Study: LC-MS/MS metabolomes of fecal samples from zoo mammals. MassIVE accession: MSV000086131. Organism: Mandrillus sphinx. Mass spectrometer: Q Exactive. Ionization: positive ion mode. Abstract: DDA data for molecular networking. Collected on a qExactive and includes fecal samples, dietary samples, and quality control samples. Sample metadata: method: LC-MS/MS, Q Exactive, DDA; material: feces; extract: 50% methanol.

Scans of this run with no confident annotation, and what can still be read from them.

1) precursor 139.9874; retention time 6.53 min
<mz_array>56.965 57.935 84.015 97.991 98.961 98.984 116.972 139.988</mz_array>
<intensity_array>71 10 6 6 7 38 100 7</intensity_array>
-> Reads as inorganic or metal-containing ion. Estimated probability 0.80.

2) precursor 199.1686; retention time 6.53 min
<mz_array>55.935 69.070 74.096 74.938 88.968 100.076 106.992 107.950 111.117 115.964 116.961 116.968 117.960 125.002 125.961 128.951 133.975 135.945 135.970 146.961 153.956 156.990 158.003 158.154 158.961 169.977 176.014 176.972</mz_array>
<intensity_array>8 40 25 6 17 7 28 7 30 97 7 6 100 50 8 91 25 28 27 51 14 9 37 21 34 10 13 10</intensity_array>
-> Ion formula probably C12H23O2+. A better scan would help confirm this. Some main peaks are unassigned, so the spectrum may be mixed.

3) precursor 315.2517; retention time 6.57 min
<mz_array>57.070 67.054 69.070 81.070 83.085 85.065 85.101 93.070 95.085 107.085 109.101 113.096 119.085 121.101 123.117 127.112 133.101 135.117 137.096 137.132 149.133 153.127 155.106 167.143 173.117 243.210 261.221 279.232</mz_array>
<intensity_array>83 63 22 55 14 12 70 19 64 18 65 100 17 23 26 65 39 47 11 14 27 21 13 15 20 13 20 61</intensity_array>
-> Tentatively the lipid FA 18:1;O2 (C18H34O4, [M+H]+). Estimated probability 0.67.
Fragment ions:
57.070 = C4H9+
67.054 = C5H7+
69.070 = C5H9+
81.070 = C6H9+
83.085 = C6H11+
85.065 = C5H9O+
85.101 = C6H13+
93.070 = C7H9+
95.085 = C7H11+
107.085 = C8H11+
109.101 = C8H13+
113.096 = C7H13O+
119.085 = C9H11+ (loss of C9H24O4)
121.101 = C9H13+ (loss of C9H22O4)
123.117 = C9H15+ (loss of C9H20O4)
127.112 = C8H15O+ (loss of C10H20O3)
133.101 = C10H13+ (loss of C8H22O4)
135.117 = C10H15+ (loss of C8H20O4)
137.096 = C9H13O+ (loss of C9H22O3)
137.132 = C10H17+ (loss of C8H18O4)
149.133 = C11H17+ (loss of C7H18O4)
153.127 = C10H17O+ (loss of C8H18O3)
155.106 = C9H15O2+ (loss of C9H20O2)
167.143 = C11H19O+ (loss of C7H16O3)
173.117 = C9H17O3+ (loss of C9H18O)
243.210 = C18H27+ (loss of H8O4)
261.221 = C18H29O+ (loss of 3 H2O)
279.232 = C18H31O2+ (loss of 2 H2O)

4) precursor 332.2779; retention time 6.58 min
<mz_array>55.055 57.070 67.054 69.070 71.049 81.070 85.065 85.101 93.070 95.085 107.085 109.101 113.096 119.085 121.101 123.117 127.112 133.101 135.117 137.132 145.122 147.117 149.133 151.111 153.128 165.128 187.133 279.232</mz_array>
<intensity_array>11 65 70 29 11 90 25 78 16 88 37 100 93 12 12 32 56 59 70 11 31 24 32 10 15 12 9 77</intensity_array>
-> Ion C18H38NO4+, likely [M+NH4]+ of C18H34O4; structure open. Estimated probability 0.76.
Fragment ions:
55.055 = C4H7+
57.070 = C4H9+
67.054 = C5H7+
69.070 = C5H9+
71.049 = C4H7O+
81.070 = C6H9+
85.065 = C5H9O+
85.101 = C6H13+
93.070 = C7H9+
95.085 = C7H11+
107.085 = C8H11+
109.101 = C8H13+
113.096 = C7H13O+
119.085 = C9H11+
121.101 = C9H13+
123.117 = C9H15+
127.112 = C8H15O+
133.101 = C10H13+ (loss of C8H25NO4)
135.117 = C10H15+ (loss of C8H23NO4)
137.132 = C10H17+ (loss of C8H21NO4)
145.122 = C8H17O2+ (loss of C10H21NO2)
147.117 = C11H15+ (loss of C7H23NO4)
149.133 = C11H17+ (loss of C7H21NO4)
151.111 = C10H15O+ (loss of C8H23NO3)
153.128 = C10H17O+ (loss of C8H21NO3)
165.128 = C11H17O+ (loss of C7H21NO3)
187.133 = C10H19O3+ (loss of C8H19NO)
279.232 = C18H31O2+ (loss of 2 H2O + NH3)

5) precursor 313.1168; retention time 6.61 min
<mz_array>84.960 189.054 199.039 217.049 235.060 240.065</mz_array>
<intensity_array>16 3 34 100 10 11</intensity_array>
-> Candidate ion formulas, none certain: C17H17N2O4+ 0.77. Top candidate: [M+H]+ of C17H16N2O4. Assuming C17H17N2O4+: assigned ions: 240.065 C14H10NO3+, 217.049 C12H9O4+, 199.039 C12H7O3+.

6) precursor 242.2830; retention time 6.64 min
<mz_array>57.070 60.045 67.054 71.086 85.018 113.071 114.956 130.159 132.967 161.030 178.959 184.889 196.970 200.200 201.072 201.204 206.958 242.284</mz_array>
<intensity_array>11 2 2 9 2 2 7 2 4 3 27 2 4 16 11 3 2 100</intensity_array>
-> Ion formula C16H36N+; adduct and structure open. A better scan would help confirm this.

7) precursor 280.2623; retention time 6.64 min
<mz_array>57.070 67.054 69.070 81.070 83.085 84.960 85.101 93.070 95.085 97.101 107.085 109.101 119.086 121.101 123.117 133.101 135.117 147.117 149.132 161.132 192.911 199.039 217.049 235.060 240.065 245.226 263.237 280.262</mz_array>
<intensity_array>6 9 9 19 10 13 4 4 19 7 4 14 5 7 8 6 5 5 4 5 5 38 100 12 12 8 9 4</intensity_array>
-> Ion formula probably C18H34NO+. Another ion of the same compound would help confirm this. Some main peaks are unassigned, so the spectrum may be mixed.

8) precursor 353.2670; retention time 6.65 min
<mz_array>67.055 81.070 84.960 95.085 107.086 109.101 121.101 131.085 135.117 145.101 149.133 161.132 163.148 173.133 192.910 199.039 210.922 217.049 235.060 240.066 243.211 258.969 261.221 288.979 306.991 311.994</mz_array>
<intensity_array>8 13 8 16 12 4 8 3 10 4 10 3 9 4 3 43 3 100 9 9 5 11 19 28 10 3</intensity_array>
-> Ion formula C21H37O4+; adduct and structure open. Some main peaks are unassigned, so the spectrum may be mixed.

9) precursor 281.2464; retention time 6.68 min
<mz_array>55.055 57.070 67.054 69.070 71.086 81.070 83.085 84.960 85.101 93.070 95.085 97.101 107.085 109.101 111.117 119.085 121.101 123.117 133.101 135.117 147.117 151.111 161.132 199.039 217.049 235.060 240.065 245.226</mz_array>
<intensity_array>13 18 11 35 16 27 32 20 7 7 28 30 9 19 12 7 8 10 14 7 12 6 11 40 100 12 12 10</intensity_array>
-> Ion formula C18H33O2+; adduct and structure open. Estimated probability 1.00.
Fragment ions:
55.055 = C4H7+
57.070 = C4H9+
67.054 = C5H7+
69.070 = C5H9+
71.086 = C5H11+
81.070 = C6H9+
83.085 = C6H11+ (loss of C12H22O2)
85.101 = C6H13+ (loss of C12H20O2)
93.070 = C7H9+ (loss of C11H24O2)
95.085 = C7H11+ (loss of C11H22O2)
97.101 = C7H13+ (loss of C11H20O2)
107.085 = C8H11+ (loss of C10H22O2)
109.101 = C8H13+ (loss of C10H20O2)
111.117 = C8H15+ (loss of C10H18O2)
119.085 = C9H11+ (loss of C9H22O2)
121.101 = C9H13+ (loss of C9H20O2)
123.117 = C9H15+ (loss of C9H18O2)
133.101 = C10H13+ (loss of C8H20O2)
135.117 = C10H15+ (loss of C8H18O2)
147.117 = C11H15+ (loss of C7H18O2)
151.111 = C10H15O+ (loss of C8H18O)
245.226 = C18H29+ (loss of 2 H2O)

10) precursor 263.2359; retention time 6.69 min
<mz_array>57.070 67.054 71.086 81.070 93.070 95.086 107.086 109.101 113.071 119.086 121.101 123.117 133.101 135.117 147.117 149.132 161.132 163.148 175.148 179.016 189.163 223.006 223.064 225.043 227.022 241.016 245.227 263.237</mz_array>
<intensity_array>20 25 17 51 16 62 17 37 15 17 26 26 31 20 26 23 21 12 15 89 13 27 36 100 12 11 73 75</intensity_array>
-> Ion formula C18H31O+; adduct and structure open. Estimated probability 1.00.
Fragment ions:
57.070 = C4H9+
67.054 = C5H7+ (loss of C13H24O)
71.086 = C5H11+ (loss of C13H20O)
81.070 = C6H9+ (loss of C12H22O)
93.070 = C7H9+ (loss of C11H22O)
95.086 = C7H11+ (loss of C11H20O)
107.086 = C8H11+ (loss of C10H20O)
109.101 = C8H13+ (loss of C10H18O)
119.086 = C9H11+ (loss of C9H20O)
121.101 = C9H13+ (loss of C9H18O)
123.117 = C9H15+ (loss of C9H16O)
133.101 = C10H13+ (loss of C8H18O)
135.117 = C10H15+ (loss of C8H16O)
147.117 = C11H15+ (loss of C7H16O)
149.132 = C11H17+ (loss of C7H14O)
161.132 = C12H17+ (loss of C6H14O)
163.148 = C12H19+ (loss of C6H12O)
175.148 = C13H19+ (loss of C5H12O)
189.163 = C14H21+ (loss of C4H10O)
245.227 = C18H29+ (loss of H2O)
263.237 = C18H31O+ precursor

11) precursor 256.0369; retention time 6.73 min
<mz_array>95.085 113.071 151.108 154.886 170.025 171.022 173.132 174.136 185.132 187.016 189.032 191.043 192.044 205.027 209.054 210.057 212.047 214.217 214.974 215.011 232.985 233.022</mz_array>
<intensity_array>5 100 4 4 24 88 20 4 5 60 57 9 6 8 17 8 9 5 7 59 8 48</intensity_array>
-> By mass alone: 113.071 C5H9N2O+.

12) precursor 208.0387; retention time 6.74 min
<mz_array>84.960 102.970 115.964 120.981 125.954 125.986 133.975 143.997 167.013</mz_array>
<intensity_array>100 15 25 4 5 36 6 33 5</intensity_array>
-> Probably not a sample metabolite as such: calcium adduct ion, CaC7H10N3O2+. Estimated probability 0.80.

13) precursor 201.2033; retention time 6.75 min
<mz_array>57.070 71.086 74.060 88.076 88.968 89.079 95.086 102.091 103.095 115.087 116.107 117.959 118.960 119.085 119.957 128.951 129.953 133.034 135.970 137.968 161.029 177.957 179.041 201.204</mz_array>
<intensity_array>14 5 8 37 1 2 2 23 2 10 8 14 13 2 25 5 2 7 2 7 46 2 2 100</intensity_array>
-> Ion formula probably C12H26NO+. What was isolated is the M+1 isotope of that ion.

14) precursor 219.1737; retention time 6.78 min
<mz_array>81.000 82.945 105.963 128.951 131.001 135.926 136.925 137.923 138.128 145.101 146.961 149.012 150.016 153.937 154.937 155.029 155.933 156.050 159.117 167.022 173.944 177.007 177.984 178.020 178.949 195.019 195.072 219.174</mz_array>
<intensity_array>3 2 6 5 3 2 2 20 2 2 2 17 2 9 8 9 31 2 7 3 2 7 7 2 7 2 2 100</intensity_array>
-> Ion formula C15H23O+; adduct and structure open. A better scan would help confirm this.

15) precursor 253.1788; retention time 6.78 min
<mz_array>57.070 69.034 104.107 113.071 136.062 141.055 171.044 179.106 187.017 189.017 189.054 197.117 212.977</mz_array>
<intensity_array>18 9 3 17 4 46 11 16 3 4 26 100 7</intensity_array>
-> Ion C15H25O3+, likely [M+H]+ of C15H24O3; structure open. Estimated probability 0.83.
Fragment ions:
57.070 = C4H9+ (loss of C11H16O3)
69.034 = C4H5O+ (loss of C11H20O2)
141.055 = C7H9O3+ (loss of C8H16)
179.106 = C11H15O2+ (loss of C4H10O)
197.117 = C11H17O3+ (loss of C4H8)
